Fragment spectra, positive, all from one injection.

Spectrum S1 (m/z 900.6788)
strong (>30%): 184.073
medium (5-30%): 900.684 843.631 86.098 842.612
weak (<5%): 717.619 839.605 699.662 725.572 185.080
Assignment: A weak lead: PC O-46:8, C54H94NO7P, [M+H]+. A better scan would help confirm this. RT 10.2 min.
Assigned peaks: 185.080: C9H13O4+ | 699.662: C47H87O3+ | 900.684: C54H95NO7P+ (precursor)

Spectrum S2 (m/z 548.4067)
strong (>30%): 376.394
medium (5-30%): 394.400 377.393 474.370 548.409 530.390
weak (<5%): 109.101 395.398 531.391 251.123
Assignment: A weak lead: LPE O-24:2, C29H58NO6P, [M+H]+. A better scan would help confirm this. RT 9.7 min.
Assigned peaks: 109.101: C8H13+ | 376.394: C26H50N+ | 474.370: C26H53NO4P+ (C3H6O2 lost) | 548.409: C29H59NO6P+ (precursor)

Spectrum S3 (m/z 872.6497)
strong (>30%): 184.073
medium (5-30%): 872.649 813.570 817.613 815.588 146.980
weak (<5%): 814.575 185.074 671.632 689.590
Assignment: Ion formula probably C52H91NO7P+. A better scan would help confirm this. RT 10.3 min.
Assigned peaks: 671.632: C45H83O3+ | 872.649: C52H91NO7P+ (precursor)

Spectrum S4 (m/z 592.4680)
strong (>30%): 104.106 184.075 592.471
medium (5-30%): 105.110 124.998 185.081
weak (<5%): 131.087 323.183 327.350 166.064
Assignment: A weak lead: LPC O-24:1, C32H66NO6P, [M+H]+. A better scan would help confirm this. RT 10.0 min.
Assigned peaks: 104.106: C5H14NO+ | 592.471: C32H67NO6P+ (precursor)

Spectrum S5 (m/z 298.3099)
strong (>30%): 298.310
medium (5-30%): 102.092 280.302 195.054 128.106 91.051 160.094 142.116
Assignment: Ion formula probably C19H40NO+. RT 9.3 min.

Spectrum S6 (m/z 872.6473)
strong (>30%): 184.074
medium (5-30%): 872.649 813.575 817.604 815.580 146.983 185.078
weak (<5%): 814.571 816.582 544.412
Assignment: Ion formula probably C52H91NO7P+. A better scan would help confirm this. RT 9.7 min.

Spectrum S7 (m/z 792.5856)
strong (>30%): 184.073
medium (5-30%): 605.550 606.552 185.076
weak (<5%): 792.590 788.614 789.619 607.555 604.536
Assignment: Ion formula probably C44H84NNaO7P+. Another ion of the same compound would help confirm this. RT 9.3 min.
Assigned peaks: 605.550: C39H73O4+ | 792.590: C44H84NNaO7P+ (precursor)

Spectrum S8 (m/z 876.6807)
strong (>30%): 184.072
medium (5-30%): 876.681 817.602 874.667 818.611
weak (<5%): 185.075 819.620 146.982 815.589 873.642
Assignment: C52H95NO7P+; most likely C52H94NO7P as [M+H]+. No structure assigned. RT 9.7 min.
Assigned peaks: 819.620: C49H88O7P+ (C3H7N lost) | 876.681: C52H95NO7P+ (precursor)

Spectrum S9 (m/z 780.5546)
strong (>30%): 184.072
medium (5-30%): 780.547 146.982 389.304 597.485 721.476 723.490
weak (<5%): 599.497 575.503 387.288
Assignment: Ion formula probably C42H80NNaO8P+. Class: Glycerophospholipids. RT 9.1 min.
Assigned peaks: 146.982: C2H5NaO4P+ | 387.288: C25H39O3+ | 389.304: C25H41O3+ | 575.503: C37H67O4+ | 599.497: C37H68NaO4+ | 721.476: C39H71NaO8P+ (C3H9N lost) | 723.490: C39H73NaO8P+ (C3H7N lost) | 780.547: C42H80NNaO8P+ (precursor)

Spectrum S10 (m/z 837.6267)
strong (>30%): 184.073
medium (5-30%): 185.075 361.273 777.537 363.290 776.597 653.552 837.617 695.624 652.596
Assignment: A weak lead: PC 36:1;O2, C44H86NO10P, [M+NH4]+. A better scan would help confirm this. RT 9.8 min.
Assigned peaks: 361.273: C23H37O3+

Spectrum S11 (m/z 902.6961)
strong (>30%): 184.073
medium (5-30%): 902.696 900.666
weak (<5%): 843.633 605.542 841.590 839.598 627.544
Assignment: C54H97NO7P+; most likely C54H96NO7P as [M+H]+. No structure assigned. RT 10.0 min.

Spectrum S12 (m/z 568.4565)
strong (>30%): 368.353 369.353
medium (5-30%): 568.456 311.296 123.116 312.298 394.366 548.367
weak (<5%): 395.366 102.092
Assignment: C33H62NO6+; most likely C33H61NO6 as [M+H]+. No structure assigned. A better scan would help confirm this. RT 9.0 min.
Assigned peaks: 102.092: C5H12NO+ | 123.116: C9H15+ | 368.353: C23H46NO2+ | 394.366: C25H48NO2+ | 568.456: C33H62NO6+ (precursor)
Chance of each structure for C33H61NO6 [M+H]+: CCCCCCCCCCCCCCCCCC(=O)OCCN1C(C)(C)CC(OC(=O)CCC(=O)O)CC1(C)C (in silico), p=0.18 | something else, p=0.82

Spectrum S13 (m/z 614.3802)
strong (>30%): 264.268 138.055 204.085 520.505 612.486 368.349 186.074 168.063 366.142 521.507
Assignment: Small ions: 138.055 C7H8NO2+. RT 9.1 min.

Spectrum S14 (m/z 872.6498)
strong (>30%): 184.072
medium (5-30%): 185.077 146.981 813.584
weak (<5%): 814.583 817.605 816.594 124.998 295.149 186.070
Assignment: Ion formula probably C52H91NO7P+. A better scan would help confirm this. RT 9.0 min.
Assigned peaks: 817.605: C49H86O7P+ (C3H5N lost)

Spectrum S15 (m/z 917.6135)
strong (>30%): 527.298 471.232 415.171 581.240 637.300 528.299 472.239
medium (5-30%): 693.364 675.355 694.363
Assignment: [M+H]+ of C56H84O10; best candidate, uncertain: CC(C)(C)c1cc(CCC(=O)OCC(CO)(COC(=O)CCc2cc(C(C)(C)C)c(O)c(C(C)(C)C)c2)COC(=O)CCc2cc(C(C)(C)C)c(O)c(C(C)(C)C)c2)cc(C(C)(C)C)c1O. A better scan would help confirm this. RT 10.1 min.
Assigned peaks: 471.232: C34H31O2+ | 472.239: C34H32O2+• | 527.298: C31H43O7+ | 637.300: C36H45O10+ | 693.364: C40H53O10+
Chance of each structure for C56H84O10 [M+H]+: CC(C)(C)c1cc(CCC(=O)OCC(CO)(COC(=O)CCc2cc(C(C)(C)C)c(O)c(C(C)(C)C)c2)COC(=O)CCc2cc(C(C)(C)C)c(O)c(C(C)(C)C)c2)cc(C(C)(C)C)c1O, p=0.60 | something else, p=0.40

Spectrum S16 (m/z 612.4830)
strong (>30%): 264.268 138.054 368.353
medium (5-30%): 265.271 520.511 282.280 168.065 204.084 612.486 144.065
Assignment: Ion formula probably C35H66NO7+. RT 9.0 min.
Assigned peaks: 138.054: C7H8NO2+ | 144.065: C6H10NO3+ | 168.065: C8H10NO3+ | 264.268: C18H34N+ | 368.353: C23H46NO2+ | 612.486: C35H66NO7+ (precursor)

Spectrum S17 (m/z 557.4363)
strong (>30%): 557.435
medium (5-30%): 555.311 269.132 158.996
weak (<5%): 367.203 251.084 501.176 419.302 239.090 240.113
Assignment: Ion formula probably C30H62NaO7+. Another ion of the same compound would help confirm this. RT 10.1 min.

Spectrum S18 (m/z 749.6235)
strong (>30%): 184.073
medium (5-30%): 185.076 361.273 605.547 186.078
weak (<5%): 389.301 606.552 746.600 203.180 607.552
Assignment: Probably PC O-34:0, C42H86NO7P, as [M+H]+. The selected precursor is its M+1 isotope peak. RT 8.7 min.

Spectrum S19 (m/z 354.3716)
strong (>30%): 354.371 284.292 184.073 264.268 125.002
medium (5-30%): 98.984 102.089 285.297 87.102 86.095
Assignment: Small ions: 86.095 C5H12N+. RT 10.2 min.

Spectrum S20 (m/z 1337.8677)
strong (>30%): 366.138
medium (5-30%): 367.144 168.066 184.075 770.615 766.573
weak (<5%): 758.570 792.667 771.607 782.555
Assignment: Ion formula probably C68H125N2O23+. A better scan would help confirm this. RT 9.0 min.
Assigned peaks: 366.138: C14H24NO10+
Chance of each structure for C68H124N2O23 [M+H]+: Gb4Cer d18:1/24:1, CCCCCCCCC=CCCCCCCCCCCCCCC(=O)NC(COC1OC(CO)C(OC2OC(CO)C(OC3OC(CO)C(O)C(OC4OC(CO)C(O)C(O)C4NC(C)=O)C3O)C(O)C2O)C(O)C1O)C(O)C=CCCCCCCCCCCCCC, p=0.10 | GA1 d20:0/22:2, CCCCCC=CCC=CCCCCCCCCCCCC(=O)NC(COC1OC(CO)C(OC2OC(CO)C(OC3OC(CO)C(O)C(OC4OC(CO)C(O)C(O)C4O)C3NC(C)=O)C(O)C2O)C(O)C1O)C(O)CCCCCCCCCCCCCCCCC, p=0.07 | GA1 d18:1/24:1, CCCCCCCCC=CCCCCCCCCCCCCCC(=O)NC(COC1OC(CO)C(OC2OC(CO)C(OC3OC(CO)C(O)C(OC4OC(CO)C(O)C(O)C4O)C3NC(C)=O)C(O)C2O)C(O)C1O)C(O)C=CCCCCCCCCCCCCC, p=0.06 | iGb4Cer d18:1/24:1, CCCCCCCCC=CCCCCCCCCCCCCCC(=O)NC(COC1OC(CO)C(OC2OC(CO)C(O)C(OC3OC(CO)C(O)C(OC4OC(CO)C(O)C(O)C4NC(C)=O)C3O)C2O)C(O)C1O)C(O)C=CCCCCCCCCCCCCC, p=0.04 | CCCCCCCCC=CCCCCCCCCCCCCCC(=O)NC(COC1OC(CO)C(OC2OC(CO)C(O)C(OC3OC(CO)C(OC4OC(CO)C(O)C(O)C4O)C(O)C3NC(C)=O)C2O)C(O)C1O)C(O)C=CCCCCCCCCCCCCC, p=0.04 | something else, p=0.69

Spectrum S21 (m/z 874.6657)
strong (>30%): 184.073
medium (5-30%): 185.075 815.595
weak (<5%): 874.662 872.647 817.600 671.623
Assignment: C52H93NO7P+; most likely C52H92NO7P as [M+H]+. No structure assigned. A better scan would help confirm this. RT 9.6 min.
Assigned peaks: 815.595: C49H84O7P+ (C3H9N lost) | 874.662: C52H93NO7P+ (precursor)

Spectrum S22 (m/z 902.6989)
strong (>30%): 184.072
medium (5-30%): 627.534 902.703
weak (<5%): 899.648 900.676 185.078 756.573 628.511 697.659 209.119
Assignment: A weak lead: PC O-46:7, C54H96NO7P, [M+H]+. RT 8.9 min.
Assigned peaks: 627.534: C41H71O4+ | 902.703: C54H97NO7P+ (precursor)

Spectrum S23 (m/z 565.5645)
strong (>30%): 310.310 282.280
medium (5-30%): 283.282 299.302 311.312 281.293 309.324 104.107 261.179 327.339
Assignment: C36H73N2O2+; most likely C36H72N2O2 as [M+H]+. No structure assigned. RT 10.4 min.
Assigned peaks: 104.107: C5H14NO+ | 281.293: C18H37N2+ | 282.280: C18H36NO+ | 310.310: C20H40NO+
Chance of each structure for C36H72N2O2 [M+H]+: N-[2-(hexadecanoylamino)ethyl]octadecanamide, CCCCCCCCCCCCCCCCCC(=O)NCCNC(=O)CCCCCCCCCCCCCCC, p=0.31 | N-[4-(hexadecanoylamino)butyl]hexadecanamide, CCCCCCCCCCCCCCCC(=O)NCCCCNC(=O)CCCCCCCCCCCCCCC, p=0.10 | something else, p=0.59

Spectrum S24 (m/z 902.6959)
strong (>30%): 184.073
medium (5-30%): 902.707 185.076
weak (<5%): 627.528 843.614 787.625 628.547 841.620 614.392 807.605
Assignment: Ion formula probably C54H97NO7P+. RT 9.3 min.

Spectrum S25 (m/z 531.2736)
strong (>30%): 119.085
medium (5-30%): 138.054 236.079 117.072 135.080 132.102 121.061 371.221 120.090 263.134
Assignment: Ion formula probably C34H35N4O2+. RT 8.6 min.
Assigned peaks: 119.085: C9H11+ | 132.102: C6H14NO2+ | 135.080: C9H11O+ | 138.054: C7H8NO2+ | 371.221: C24H27N4+

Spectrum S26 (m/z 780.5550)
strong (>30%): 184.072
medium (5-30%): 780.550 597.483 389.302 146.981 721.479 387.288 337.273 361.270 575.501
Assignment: C44H79NO8P+; most likely C44H78NO8P as [M+H]+. No structure assigned. A better scan would help confirm this. RT 8.6 min.
Assigned peaks: 337.273: C21H37O3+ | 387.288: C25H39O3+ | 389.302: C25H41O3+ | 575.501: C37H67O4+ | 721.479: C41H70O8P+ (C3H9N lost) | 780.550: C44H79NO8P+ (precursor)

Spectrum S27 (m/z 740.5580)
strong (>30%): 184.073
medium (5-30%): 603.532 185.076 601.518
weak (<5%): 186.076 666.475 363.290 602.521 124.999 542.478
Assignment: Ion formula probably C40H80NNaO7P+. A better scan would help confirm this. RT 9.9 min.

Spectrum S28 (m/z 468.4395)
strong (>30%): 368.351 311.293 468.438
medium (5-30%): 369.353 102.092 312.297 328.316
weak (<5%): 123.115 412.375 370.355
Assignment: [M+H]+ of C29H57NO3; a weak lead is CCCCCCCCCCCCCCCCCC(=O)OCCN1C(C)(C)CC(O)CC1(C)C or something close to it. A better scan would help confirm this. RT 9.0 min.
Assigned peaks: 102.092: C5H12NO+ | 311.293: C20H39O2+ | 368.351: C23H46NO2+ | 468.438: C29H58NO3+ (precursor)
Chance of each structure for C29H57NO3 [M+H]+: CCCCCCCCCCCCCCCCCC(=O)OCCN1C(C)(C)CC(O)CC1(C)C, p=0.70 | something else, p=0.30

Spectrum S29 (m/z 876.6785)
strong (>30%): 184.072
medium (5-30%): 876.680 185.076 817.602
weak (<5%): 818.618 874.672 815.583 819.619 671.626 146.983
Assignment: C52H95NO7P+; most likely C52H94NO7P as [M+H]+. No structure assigned. A better scan would help confirm this. RT 10.3 min.

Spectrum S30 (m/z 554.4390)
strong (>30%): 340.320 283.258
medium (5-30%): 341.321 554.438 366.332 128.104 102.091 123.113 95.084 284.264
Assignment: Ion formula C32H60NO6+; adduct and structure open. A better scan would help confirm this. RT 8.7 min.

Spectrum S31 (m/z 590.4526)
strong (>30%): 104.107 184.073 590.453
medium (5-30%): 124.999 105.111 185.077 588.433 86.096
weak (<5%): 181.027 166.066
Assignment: A weak lead: LPC O-24:2, C32H64NO6P, [M+H]+. RT 8.8 min.
Assigned peaks: 86.096: C5H12N+ | 104.107: C5H14NO+ | 124.999: C2H6O4P+ | 590.453: C32H65NO6P+ (precursor)

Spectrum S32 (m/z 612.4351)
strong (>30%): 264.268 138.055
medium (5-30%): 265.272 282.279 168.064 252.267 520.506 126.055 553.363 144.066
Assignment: A weak lead: LPC O-24:2, C32H64NO6P, [M+Na]+. Another ion of the same compound would help confirm this. RT 8.8 min.
Assigned peaks: 126.055: C6H8NO2+ | 138.055: C7H8NO2+ | 144.066: C6H10NO3+ | 168.064: C8H10NO3+ | 252.267: C17H34N+ | 264.268: C18H34N+ | 282.279: C18H36NO+ | 553.363: C29H55NaO6P+ (C3H9N lost)

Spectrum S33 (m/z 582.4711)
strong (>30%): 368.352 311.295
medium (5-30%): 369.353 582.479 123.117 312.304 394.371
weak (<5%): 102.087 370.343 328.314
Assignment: Ion formula C34H64NO6+; adduct and structure open. A better scan would help confirm this. RT 9.7 min.
Assigned peaks: 123.117: C9H15+ | 311.295: C20H39O2+ | 368.352: C23H46NO2+

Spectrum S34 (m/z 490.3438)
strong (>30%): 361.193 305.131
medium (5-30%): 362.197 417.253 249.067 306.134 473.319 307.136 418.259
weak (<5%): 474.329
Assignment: Ion formula probably C29H49NO3P+. RT 9.8 min.
Assigned peaks: 249.067: C13H14O3P+ | 305.131: C17H22O3P+ | 361.193: C21H30O3P+ | 417.253: C25H38O3P+ (C4H11N lost)
Chance of each structure for C29H45O3P [M+NH4]+: CC(C)(C)c1ccc(OP(C)(=O)Oc2ccc(C(C)(C)C)cc2C(C)(C)C)c(C(C)(C)C)c1, p=0.24 | bis(2,4-ditert-butylphenyl) methyl phosphite, COP(Oc1ccc(C(C)(C)C)cc1C(C)(C)C)Oc1ccc(C(C)(C)C)cc1C(C)(C)C, p=0.07 | something else, p=0.69

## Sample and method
Species: Homo sapiens
Mass spectrometer: maXis
Method: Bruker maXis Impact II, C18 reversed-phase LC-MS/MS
Extract: ethyl acetate and methanol
Clinical group: cystic fibrosis
Material: sputum
Dataset: Longitudinal CF Sputum Samples
